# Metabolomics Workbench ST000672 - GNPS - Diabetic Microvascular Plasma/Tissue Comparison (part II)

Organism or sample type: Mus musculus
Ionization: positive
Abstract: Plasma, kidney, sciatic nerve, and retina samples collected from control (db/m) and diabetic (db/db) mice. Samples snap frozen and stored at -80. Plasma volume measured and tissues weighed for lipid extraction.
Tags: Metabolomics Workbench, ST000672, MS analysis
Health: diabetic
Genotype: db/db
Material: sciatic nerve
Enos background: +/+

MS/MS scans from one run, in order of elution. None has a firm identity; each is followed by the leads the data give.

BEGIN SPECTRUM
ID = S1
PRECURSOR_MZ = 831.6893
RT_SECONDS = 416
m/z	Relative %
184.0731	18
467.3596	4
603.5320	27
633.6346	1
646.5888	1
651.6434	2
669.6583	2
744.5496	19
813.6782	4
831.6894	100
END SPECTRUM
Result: Tentative composition C47H96N2O7P+.

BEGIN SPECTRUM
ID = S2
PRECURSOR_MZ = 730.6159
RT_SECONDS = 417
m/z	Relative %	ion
266.2838	4
284.2943	12	C18H38NO+
302.3052	3
532.5433	4	C36H70NO+
550.5539	70	C36H72NO2+
568.5645	100	C36H74NO3+
712.6043	3
730.6152	43	C42H84NO8+ (precursor)
END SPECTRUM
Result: Likely the lipid HexCer 36:0;O2 (C42H83NO8, [M+H]+). Estimated probability 0.81.

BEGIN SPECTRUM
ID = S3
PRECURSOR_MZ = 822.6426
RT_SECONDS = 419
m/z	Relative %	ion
184.0740	9
262.2526	3
264.2680	7	C18H34N+
624.5696	23	C42H74NO2+
626.5794	5
637.5895	3
642.5789	27
653.5524	2
679.5593	7
680.5646	14	C37H78NO9+
681.5713	100
735.5562	2
735.5798	3
763.5941	3
764.5806	3
804.6293	79	C48H86NO8+ (H2O lost)
812.6084	3
END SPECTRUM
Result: Composition C48H88NO9+; not identified further. Class: Sphingolipids. Estimated probability 0.98.

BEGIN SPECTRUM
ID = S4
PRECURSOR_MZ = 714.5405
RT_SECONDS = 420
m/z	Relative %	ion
265.2521	2
278.2838	3
291.2675	2
325.2735	38	C20H37O3+
337.2726	4
339.2888	92	C21H39O3+
376.2603	51	C19H39NO4P+
390.2758	22	C20H41NO4P+
448.2794	3
462.2958	7	C23H45NO6P+
573.5223	43	C38H69O3+
696.5273	6
712.2618	2
714.5387	100	C40H77NO7P+ (precursor)
END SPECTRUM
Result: Tentative composition C40H77NO7P+.

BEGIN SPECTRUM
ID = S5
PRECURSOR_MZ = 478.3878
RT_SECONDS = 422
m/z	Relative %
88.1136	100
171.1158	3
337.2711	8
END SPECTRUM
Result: Tentative composition C29H52NO4+. This scan alone may not settle the call. Much of the strong signal is not assigned to this ion.

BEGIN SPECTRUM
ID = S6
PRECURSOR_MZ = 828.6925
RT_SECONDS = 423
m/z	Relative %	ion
184.0729	6
264.2680	16	C18H34N+
284.2935	5	C18H38NO+
600.6048	3
604.5427	6
612.5999	4
630.6182	32	C42H80NO2+
631.5845	3
632.6433	3
648.6274	88	C42H82NO3+
666.6359	79	C42H84NO4+
729.5498	2
768.4905	3
770.6010	17
793.6085	3
793.6450	2
810.6747	100
811.6577	4
END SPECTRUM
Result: Tentative composition C48H94NO9+. Estimated probability 0.54.

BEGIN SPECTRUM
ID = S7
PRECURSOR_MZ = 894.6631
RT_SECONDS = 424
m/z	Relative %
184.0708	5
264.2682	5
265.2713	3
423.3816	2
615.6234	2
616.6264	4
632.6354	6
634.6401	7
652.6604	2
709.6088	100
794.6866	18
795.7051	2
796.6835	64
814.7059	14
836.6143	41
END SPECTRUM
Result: A weak lead: SHexCer 42:1;O2, C48H93NO11S, [M+H]+. The selected precursor is its M+2 isotope peak. Estimated probability 0.51.

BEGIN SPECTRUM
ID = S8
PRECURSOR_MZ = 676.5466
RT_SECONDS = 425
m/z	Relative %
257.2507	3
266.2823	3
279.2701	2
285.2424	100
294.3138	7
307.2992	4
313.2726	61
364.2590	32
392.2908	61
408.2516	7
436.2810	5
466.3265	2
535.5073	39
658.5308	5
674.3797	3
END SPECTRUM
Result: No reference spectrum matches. Ranked ion formulas (unconfirmed): C41H74NO6+ (score 0.50, explains 86%). The first would be C41H70O6 as [M+NH4]+. Assuming C41H74NO6+: main product ions: 535.5073 C35H67O3+, 313.2726 C19H37O3+, 294.3138 C20H40N+, 285.2424 C17H33O3+.

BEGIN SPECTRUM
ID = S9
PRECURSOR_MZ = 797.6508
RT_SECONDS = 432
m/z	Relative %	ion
184.0730	100	C5H15NO4P+
185.0780	7
614.5142	4
655.5658	4
656.5673	62
738.5140	9
779.6433	9	C46H88N2O5P+ (H2O lost)
END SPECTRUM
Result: Tentative composition C46H90N2O6P+. Estimated probability 0.90.

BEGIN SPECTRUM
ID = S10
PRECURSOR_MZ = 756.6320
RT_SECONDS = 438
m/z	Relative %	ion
252.2682	4	C17H34N+
264.2678	26	C18H34N+
282.2786	6	C18H36NO+
312.3249	2
546.5572	4	C37H72NO+
558.5581	24	C38H72NO+
560.5739	5	C38H74NO+
576.5677	65	C38H74NO2+
594.5794	11	C38H76NO3+
738.6185	100
756.6286	26	C44H86NO8+ (precursor)
END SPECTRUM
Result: Composition C44H86NO8+; not identified further. Class: Sphingolipids. Estimated probability 1.00.

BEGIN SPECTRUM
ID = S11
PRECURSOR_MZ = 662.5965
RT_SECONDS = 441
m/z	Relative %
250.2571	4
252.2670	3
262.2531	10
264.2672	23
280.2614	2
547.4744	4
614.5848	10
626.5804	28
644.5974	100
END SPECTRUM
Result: Likely inorganic or metal-containing ion. Estimated probability 0.80.

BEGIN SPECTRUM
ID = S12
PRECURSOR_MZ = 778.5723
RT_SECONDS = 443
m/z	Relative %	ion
294.3155	2
307.2975	3	C21H39O+
387.2878	64	C25H39O3+
392.2908	30	C20H43NO4P+
510.2955	5	C27H45NO6P+
637.5516	23
760.5557	3
778.5680	100	C45H81NO7P+ (precursor)
END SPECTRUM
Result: A weak lead: PE O-40:6, C45H80NO7P, [M+H]+. Estimated probability 0.55.

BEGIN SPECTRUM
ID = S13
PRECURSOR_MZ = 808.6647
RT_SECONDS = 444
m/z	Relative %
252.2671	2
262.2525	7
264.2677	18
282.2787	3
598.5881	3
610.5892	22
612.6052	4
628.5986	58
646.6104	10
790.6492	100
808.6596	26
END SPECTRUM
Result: Composition C48H90NO8+; not identified further.

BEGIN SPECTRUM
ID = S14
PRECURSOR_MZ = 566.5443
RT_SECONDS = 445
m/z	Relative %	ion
252.2693	6	C17H34N+
264.2684	73	C18H34N+
282.2766	7
284.2915	3
518.5233	3
530.5346	11
548.5394	100	C36H70NO2+ (H2O lost)
566.5521	19	C36H72NO3+ (precursor)
END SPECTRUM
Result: A weak lead: Cer 36:1;O2, C36H71NO3, [M+H]+. Estimated probability 0.67.

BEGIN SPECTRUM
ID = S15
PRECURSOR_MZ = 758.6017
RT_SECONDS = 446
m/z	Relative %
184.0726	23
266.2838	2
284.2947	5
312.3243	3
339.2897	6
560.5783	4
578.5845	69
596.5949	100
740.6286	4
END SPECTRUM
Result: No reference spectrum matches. Ranked ion formulas (unconfirmed): C43H85NO7P+ (score 0.84, explains 89%). The first would be C43H84NO7P as [M+H]+. Assuming C43H85NO7P+: main product ions: 596.5949 C38H78NO3+, 578.5845 C38H76NO2+, 339.2897 C21H39O3+, 284.2947 C18H38NO+, 184.0726 C5H15NO4P+.
